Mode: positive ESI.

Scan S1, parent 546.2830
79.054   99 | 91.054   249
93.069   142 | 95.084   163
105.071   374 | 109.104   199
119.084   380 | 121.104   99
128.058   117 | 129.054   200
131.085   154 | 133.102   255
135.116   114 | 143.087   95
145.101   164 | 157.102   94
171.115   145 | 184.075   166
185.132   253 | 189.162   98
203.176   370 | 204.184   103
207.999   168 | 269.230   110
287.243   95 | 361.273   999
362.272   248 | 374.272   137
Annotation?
Likely the lipid LPS 20:4 (C26H44NO9P, [M+H]+). tR 376 s.
Assigned peaks: 79.054: C6H7+; 91.054: C7H7+; 93.069: C7H9+; 105.071: C8H9+; 119.084: C9H11+; 129.054: C6H9O3+; 131.085: C10H11+; 133.102: C10H13+; 135.116: C10H15+; 145.101: C11H13+; 157.102: C12H13+; 171.115: C13H15+; 185.132: C14H17+; 189.162: C14H21+; 207.999: C5H7NO6P+; 361.273: C23H37O3+

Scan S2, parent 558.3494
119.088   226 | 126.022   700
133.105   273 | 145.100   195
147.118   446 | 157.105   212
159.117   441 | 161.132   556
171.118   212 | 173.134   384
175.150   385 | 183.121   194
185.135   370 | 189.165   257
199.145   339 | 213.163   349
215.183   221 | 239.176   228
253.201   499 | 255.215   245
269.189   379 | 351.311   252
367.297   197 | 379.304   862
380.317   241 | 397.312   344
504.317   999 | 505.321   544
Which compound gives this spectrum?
Likely formula C29H51NO7S ([M+H]+, ion C29H52NO7S+). tR 296 s.
Assigned peaks: 119.088: C6H15S+; 126.022: C2H8NO3S+; 133.105: C7H17S+; 145.100: C11H13+; 157.105: C9H17S+; 159.117: C12H15+; 161.132: C12H17+; 171.118: C13H15+; 175.150: C10H23S+; 183.121: C11H19S+; 185.135: C11H21S+; 189.165: C11H25S+; 213.163: C16H21+; 215.183: C13H27S+; 255.215: C16H31S+; 269.189: C19H25O+; 367.297: C26H39O+; 380.317: C23H42NO3+; 504.317: C29H46NO4S+ (loss of 3 H2O); 505.321: C26H49O7S+ (loss of C3H3N)
Chance of each structure for C29H51NO7S [M+H]+: 0.08 CC(CCCC(C)C1CCC2C3C(O)CC4CC(O)CC(O)C4(C)C3CCC12C)C(=O)NCCS(=O)(=O)O; 0.04 CC(CCCC(C)C1CCC2C3C(O)CC4CC(O)CCC4(C)C3CC(O)C12C)C(=O)NCCS(=O)(=O)O; 0.88 other

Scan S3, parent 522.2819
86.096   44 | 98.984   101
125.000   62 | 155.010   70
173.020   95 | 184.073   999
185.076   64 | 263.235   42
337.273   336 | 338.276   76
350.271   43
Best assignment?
Tentatively the lipid LPS 18:2 (C24H44NO9P, [M+H]+). tR 380 s.
Assigned peaks: 86.096: C5H12N+; 98.984: H4O4P+; 125.000: C2H6O4P+; 155.010: C3H8O5P+; 173.020: C3H10O6P+; 263.235: C18H31O+; 337.273: C21H37O3+; 350.271: C21H36NO3+

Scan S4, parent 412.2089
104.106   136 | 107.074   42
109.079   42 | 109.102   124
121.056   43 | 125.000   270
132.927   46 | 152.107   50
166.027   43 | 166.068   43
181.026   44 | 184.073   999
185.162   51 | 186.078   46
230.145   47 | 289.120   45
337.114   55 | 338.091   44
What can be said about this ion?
Likely formula C17H34NO8P ([M+H]+, ion C17H35NO8P+). tR 202 s.
Assigned peaks: 104.106: C5H14NO+; 125.000: C2H6O4P+; 152.107: C9H14NO+; 181.026: C5H10O5P+

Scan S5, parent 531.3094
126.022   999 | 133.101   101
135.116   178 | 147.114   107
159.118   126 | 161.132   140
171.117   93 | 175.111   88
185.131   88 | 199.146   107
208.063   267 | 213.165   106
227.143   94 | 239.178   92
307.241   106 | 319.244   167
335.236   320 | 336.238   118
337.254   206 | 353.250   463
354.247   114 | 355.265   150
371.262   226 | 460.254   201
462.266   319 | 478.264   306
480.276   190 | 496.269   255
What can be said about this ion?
Best ion formula, uncertain: C26H47N2O7S+. tR 263 s.
Assigned peaks: 126.022: C2H8NO3S+; 133.101: C10H13+; 135.116: C10H15+; 161.132: C12H17+; 171.117: C13H15+; 175.111: C12H15O+; 185.131: C14H17+; 199.146: C15H19+; 208.063: C7H14NO4S+; 227.143: C16H19O+; 239.178: C18H23+; 371.262: C21H39O3S+; 460.254: C26H38NO4S+ (loss of H9NO3); 478.264: C26H40NO5S+ (loss of 2 H2O + NH3); 496.269: C26H42NO6S+ (loss of H2O + NH3)
Chance of each structure for C26H43NO7S [M+NH4]+: 0.14 CC(CCC(=O)NCCS(=O)(=O)O)C1CCC2C3C(=O)C(O)C4CC(O)CCC4(C)C3CCC12C (in silico); 0.86 other

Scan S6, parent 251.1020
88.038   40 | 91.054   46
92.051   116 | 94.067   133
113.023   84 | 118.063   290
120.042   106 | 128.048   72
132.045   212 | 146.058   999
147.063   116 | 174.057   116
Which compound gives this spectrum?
[M+H]+ of C12H14N2O4, probably 2-acetamido-4-(2-aminophenyl)-4-oxobutanoic acid, CC(=O)NC(CC(=O)c1ccccc1N)C(=O)O. tR 226 s.
Assigned peaks: 88.038: C3H6NO2+; 91.054: C7H7+; 113.023: C5H5O3+; 128.048: C9H6N+; 132.045: C8H6NO+; 146.058: C9H8NO+
Chance of each structure for C12H14N2O4 [M+H]+: 0.82 2-acetamido-4-(2-aminophenyl)-4-oxobutanoic acid, CC(=O)NC(CC(=O)c1ccccc1N)C(=O)O; 0.18 other

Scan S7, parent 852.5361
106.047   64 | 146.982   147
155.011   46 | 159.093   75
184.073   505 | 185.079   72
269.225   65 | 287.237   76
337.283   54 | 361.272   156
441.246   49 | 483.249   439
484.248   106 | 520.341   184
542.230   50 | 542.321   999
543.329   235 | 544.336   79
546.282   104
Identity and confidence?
Tentatively the lipid PC 38:7;O3 (C46H78NO11P, [M+H]+). tR 382 s.
Assigned peaks: 269.225: C20H29+; 287.237: C20H31O+; 361.272: C23H37O3+; 441.246: C23H37O8+; 483.249: C25H40O7P+; 484.248: C24H39NO7P+; 520.341: C26H51NO7P+; 542.321: C28H49NO7P+; 546.282: C26H45NO9P+

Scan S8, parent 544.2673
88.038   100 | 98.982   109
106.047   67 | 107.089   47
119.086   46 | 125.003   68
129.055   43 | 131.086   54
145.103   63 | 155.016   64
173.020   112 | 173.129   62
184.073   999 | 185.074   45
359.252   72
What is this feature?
Best ion formula, uncertain: C26H43NO9P+. tR 365 s.
Assigned peaks: 88.038: C3H6NO2+; 119.086: C9H11+; 129.055: C6H9O3+; 131.086: C10H11+; 173.020: C3H10O6P+

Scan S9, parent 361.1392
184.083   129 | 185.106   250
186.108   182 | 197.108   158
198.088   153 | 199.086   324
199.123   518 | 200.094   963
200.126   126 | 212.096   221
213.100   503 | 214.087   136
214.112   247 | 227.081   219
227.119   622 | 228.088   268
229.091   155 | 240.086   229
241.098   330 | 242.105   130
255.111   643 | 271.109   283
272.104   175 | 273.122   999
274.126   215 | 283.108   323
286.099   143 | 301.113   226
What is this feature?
Best ion formula, uncertain: C18H21N2O6+. tR 211 s.
Assigned peaks: 185.106: C12H13N2+; 197.108: C13H13N2+; 199.086: C12H11N2O+; 199.123: C13H15N2+; 214.087: C13H12NO2+; 227.081: C13H11N2O2+; 227.119: C14H15N2O+; 228.088: C10H14NO5+; 240.086: C11H14NO5+; 241.098: C14H13N2O2+; 255.111: C15H15N2O2+; 271.109: C15H15N2O3+ (loss of C3H6O3); 273.122: C15H17N2O3+ (loss of C3H4O3); 283.108: C16H15N2O3+ (loss of C2H6O3)

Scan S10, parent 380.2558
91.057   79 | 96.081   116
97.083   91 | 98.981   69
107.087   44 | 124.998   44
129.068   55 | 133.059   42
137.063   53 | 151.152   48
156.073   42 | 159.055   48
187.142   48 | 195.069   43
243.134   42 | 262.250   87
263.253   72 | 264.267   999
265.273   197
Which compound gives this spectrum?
Likely the lipid SPBP 18:1;O2 (C18H38NO5P, [M+H]+). tR 361 s.

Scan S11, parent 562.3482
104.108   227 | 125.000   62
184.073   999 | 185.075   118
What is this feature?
Likely formula C28H52NO8P ([M+H]+, ion C28H53NO8P+). Likely class: Glycerophospholipids. tR 345 s.
Assigned peaks: 104.108: C5H14NO+; 125.000: C2H6O4P+

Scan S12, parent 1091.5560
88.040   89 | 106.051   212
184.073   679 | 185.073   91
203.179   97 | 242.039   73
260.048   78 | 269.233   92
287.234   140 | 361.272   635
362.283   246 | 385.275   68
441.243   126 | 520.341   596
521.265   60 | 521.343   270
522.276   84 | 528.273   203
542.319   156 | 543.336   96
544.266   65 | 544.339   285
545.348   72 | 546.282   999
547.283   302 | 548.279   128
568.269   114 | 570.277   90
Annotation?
Best ion formula, uncertain: C52H89N2O18P2+. This ion alone may not settle the call. Some main peaks are unassigned, so the spectrum may be mixed. tR 382 s.

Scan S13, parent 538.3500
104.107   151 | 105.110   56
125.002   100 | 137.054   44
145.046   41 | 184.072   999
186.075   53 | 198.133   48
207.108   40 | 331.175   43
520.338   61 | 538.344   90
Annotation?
Likely the lipid LPC 18:1;O (C26H52NO8P, [M+H]+). tR 364 s.
Assigned peaks: 104.107: C5H14NO+; 520.338: C26H51NO7P+ (loss of H2O); 538.344: C26H53NO8P+ (precursor)

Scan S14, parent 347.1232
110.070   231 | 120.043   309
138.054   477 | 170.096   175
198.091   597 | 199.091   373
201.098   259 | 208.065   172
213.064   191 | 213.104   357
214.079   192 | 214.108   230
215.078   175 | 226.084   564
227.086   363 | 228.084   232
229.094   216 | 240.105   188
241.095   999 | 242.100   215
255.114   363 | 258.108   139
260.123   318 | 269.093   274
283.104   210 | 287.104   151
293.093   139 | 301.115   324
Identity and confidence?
Best ion formula, uncertain: C17H19N2O6+. tR 202 s.
Assigned peaks: 120.043: C7H6NO+; 138.054: C7H8NO2+; 170.096: C12H12N+; 198.091: C13H12NO+; 213.064: C12H9N2O2+; 228.084: C10H14NO5+; 241.095: C14H13N2O2+; 255.114: C15H15N2O2+ (loss of C2H4O4); 269.093: C15H13N2O3+ (loss of C2H6O3); 287.104: C15H15N2O4+ (loss of C2H4O2); 293.093: C17H13N2O3+ (loss of 3 H2O); 301.115: C16H17N2O4+ (loss of CH2O2)

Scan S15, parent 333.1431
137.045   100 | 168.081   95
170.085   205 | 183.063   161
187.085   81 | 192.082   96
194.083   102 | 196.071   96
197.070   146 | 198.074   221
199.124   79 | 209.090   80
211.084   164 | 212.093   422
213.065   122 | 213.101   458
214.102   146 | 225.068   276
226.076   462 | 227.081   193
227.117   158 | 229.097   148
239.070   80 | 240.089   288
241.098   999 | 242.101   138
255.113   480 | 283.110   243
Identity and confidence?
Likely formula C17H20N2O5 ([M+H]+, ion C17H21N2O5+). tR 247 s.
Assigned peaks: 137.045: C4H9O5+; 168.081: C12H10N+; 197.070: C12H9N2O+; 212.093: C10H14NO4+; 213.065: C12H9N2O2+; 213.101: C13H13N2O+; 227.117: C14H15N2O+; 229.097: C13H13N2O2+; 239.070: C15H11O3+ (loss of C2H10N2O2); 241.098: C14H13N2O2+ (loss of C3H8O3); 255.113: C15H15N2O2+ (loss of C2H6O3)

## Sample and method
Sample origin: Mus musculus
MS platform: maXis
Study design: Blood samples from antibiotic-treated mice were profiled by mass spectrometry.
This injection: material: blood; method: maXis qTOF
Study: Antibiotic Mice blood 2.11.19
